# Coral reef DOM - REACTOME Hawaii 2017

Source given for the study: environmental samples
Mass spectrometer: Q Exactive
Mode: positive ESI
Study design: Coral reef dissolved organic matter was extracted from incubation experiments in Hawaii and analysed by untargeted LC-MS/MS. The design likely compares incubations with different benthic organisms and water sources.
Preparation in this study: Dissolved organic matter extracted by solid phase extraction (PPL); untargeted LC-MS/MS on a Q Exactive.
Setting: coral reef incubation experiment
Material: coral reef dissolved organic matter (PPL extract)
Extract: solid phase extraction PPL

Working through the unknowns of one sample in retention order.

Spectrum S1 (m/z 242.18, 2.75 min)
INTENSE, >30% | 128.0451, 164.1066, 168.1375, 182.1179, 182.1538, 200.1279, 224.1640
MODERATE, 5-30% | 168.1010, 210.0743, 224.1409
Formula: undetermined. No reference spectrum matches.

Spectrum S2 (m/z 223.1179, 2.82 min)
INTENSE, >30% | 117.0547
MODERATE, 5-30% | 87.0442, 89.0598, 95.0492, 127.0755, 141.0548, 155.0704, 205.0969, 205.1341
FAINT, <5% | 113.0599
Small ions: 117.0547 C5H9O3+, 89.0598 C4H9O2+, 87.0442 C4H7O2+. Formula: undetermined. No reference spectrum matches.

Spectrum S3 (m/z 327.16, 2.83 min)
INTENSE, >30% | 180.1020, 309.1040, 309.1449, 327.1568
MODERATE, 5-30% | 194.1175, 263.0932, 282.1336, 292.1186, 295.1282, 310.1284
Formula: undetermined. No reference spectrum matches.

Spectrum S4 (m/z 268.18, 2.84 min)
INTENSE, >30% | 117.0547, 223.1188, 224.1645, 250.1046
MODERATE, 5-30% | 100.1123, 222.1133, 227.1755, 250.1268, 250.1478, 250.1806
Small ions: 100.1123 C6H14N+. Formula: undetermined. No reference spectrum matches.

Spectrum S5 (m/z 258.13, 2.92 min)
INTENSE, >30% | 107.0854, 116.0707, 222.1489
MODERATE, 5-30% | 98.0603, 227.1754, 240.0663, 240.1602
Small ions: 116.0707 C5H10NO2+, 107.0854 C8H11+. Formula: undetermined. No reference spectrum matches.

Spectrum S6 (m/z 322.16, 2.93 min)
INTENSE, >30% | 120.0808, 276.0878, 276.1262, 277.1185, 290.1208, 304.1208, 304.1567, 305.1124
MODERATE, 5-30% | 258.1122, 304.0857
Small ions: 120.0808 C8H10N+. Formula: undetermined. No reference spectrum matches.

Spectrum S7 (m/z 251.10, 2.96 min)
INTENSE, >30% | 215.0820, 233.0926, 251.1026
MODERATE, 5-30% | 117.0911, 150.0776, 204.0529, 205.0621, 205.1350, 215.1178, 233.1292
Small ions: 150.0776 C6H8N5+, 117.0911 C6H13O2+. Formula: undetermined. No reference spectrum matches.

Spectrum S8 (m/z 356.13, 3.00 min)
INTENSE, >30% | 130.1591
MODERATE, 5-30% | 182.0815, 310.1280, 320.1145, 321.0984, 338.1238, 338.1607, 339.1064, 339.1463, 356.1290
Small ions: 130.1591 C8H20N+. Formula: undetermined. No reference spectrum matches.

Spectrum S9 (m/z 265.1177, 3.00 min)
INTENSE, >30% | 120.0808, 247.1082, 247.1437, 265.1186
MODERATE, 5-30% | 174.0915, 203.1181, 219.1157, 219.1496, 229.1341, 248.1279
Small ions: 120.0808 C8H10N+. Formula: undetermined. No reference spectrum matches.

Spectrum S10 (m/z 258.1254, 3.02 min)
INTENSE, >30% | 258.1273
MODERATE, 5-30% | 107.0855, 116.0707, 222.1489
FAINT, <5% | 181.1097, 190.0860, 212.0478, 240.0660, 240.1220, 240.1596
Small ions: 116.0707 C5H10NO2+, 107.0855 C8H11+. Formula: undetermined. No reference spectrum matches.

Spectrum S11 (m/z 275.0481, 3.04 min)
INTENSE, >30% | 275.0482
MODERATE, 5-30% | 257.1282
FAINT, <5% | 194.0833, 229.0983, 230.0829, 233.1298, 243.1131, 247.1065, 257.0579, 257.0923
Formula: undetermined. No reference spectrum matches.

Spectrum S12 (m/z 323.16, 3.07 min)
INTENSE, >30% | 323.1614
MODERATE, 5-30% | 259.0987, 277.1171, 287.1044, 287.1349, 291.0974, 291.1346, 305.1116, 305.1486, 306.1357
Formula: undetermined. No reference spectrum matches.

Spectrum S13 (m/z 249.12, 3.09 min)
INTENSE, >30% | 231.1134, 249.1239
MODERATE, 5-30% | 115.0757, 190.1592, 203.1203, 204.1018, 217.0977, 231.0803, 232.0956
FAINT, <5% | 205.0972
Small ions: 115.0757 C6H11O2+. Formula: undetermined. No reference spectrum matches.

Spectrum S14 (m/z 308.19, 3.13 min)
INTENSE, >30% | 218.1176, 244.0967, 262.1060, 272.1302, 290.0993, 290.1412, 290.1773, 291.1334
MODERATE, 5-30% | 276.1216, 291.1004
Formula: undetermined. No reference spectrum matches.

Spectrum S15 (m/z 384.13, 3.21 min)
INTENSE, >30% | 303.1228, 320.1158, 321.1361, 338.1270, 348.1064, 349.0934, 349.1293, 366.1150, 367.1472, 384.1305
Formula: undetermined. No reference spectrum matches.

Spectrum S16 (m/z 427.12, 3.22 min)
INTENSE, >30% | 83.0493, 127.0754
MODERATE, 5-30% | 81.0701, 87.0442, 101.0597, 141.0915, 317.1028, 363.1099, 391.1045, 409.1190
Small ions: 141.0915 C8H13O2+, 127.0754 C7H11O2+, 101.0597 C5H9O2+, 87.0442 C4H7O2+, 83.0493 C5H7O+, 81.0701 C6H9+. Formula: undetermined. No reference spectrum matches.

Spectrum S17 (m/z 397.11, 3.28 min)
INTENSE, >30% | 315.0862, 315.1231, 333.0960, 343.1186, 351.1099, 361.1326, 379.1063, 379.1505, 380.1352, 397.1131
Likely calcium adduct ion: CaC16H25N2O5S+.

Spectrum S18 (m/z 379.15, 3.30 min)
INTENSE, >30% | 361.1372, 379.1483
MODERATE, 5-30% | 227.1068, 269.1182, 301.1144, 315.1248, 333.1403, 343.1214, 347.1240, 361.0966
Formula: undetermined. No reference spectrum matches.

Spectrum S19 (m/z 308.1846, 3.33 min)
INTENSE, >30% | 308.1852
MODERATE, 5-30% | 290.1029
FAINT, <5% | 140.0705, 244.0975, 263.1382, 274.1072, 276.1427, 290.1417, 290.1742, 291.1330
Small ions: 140.0705 C7H10NO2+. Formula: undetermined. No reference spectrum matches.

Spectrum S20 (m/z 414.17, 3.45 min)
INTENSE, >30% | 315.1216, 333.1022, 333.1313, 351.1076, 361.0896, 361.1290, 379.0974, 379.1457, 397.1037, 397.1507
Formula: undetermined. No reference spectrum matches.

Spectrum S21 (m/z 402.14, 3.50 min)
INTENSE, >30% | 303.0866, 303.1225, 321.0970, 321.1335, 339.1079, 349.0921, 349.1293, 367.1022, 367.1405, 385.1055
Formula: undetermined. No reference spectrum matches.

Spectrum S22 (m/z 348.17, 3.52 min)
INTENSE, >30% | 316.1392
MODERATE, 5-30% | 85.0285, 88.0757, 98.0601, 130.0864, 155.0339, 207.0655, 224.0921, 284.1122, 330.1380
Likely calcium adduct ion: CaC14H30NO6+.

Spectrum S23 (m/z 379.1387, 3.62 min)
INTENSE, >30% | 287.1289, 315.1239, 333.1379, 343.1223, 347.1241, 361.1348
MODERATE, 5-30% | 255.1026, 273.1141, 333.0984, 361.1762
Formula: undetermined. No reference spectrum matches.

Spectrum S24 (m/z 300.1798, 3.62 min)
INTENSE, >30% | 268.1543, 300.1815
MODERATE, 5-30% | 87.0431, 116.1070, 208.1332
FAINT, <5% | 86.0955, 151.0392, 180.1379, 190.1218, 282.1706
Small ions: 116.1070 C6H14NO+. Formula: undetermined. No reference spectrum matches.

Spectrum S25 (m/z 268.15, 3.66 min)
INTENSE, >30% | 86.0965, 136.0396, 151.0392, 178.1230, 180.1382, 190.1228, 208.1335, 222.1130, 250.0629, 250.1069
Small ions: 86.0965 C5H12N+. Formula: undetermined. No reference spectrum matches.

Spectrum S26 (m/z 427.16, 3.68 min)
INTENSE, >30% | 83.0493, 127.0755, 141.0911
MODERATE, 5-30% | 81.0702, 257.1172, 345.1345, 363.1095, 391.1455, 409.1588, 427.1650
Small ions: 141.0911 C8H13O2+, 127.0755 C7H11O2+, 83.0493 C5H7O+, 81.0702 C6H9+. Formula: undetermined. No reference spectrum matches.

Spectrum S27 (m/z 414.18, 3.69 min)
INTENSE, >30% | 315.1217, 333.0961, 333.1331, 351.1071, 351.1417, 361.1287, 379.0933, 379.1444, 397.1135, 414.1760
Likely metal adduct ion.

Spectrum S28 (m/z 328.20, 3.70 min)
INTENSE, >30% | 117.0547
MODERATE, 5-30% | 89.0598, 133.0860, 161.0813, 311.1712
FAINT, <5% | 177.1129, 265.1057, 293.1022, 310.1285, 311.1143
Small ions: 133.0860 C6H13O3+, 117.0547 C5H9O3+, 89.0598 C4H9O2+. Formula: undetermined. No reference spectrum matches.

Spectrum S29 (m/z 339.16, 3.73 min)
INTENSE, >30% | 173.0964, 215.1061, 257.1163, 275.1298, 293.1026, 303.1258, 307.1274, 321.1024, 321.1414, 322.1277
Likely calcium adduct ion: CaC15H27N2O4+.

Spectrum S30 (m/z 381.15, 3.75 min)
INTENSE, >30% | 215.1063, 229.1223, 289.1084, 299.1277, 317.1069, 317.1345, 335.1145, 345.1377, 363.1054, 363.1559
Likely calcium adduct ion: CaC14H31NO6S+.

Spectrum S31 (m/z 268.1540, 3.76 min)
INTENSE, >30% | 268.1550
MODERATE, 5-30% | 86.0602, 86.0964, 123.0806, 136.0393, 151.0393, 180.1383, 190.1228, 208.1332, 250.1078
Small ions: 123.0806 C8H11O+, 86.0964 C5H12N+, 86.0602 C4H8NO+. Formula: undetermined. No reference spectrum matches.

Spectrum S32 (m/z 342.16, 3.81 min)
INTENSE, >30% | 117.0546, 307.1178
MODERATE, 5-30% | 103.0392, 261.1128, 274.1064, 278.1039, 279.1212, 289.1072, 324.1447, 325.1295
Small ions: 117.0546 C5H9O3+, 103.0392 C4H7O3+. Formula: undetermined. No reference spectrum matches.

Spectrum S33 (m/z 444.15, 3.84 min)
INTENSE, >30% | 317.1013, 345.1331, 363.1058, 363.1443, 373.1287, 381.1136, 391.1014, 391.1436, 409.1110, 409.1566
Formula: undetermined. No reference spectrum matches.

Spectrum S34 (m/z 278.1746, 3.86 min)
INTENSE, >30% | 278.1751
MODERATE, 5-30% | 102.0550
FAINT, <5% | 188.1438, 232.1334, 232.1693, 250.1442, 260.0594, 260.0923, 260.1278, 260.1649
Small ions: 102.0550 C4H8NO2+. Formula: undetermined. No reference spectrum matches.
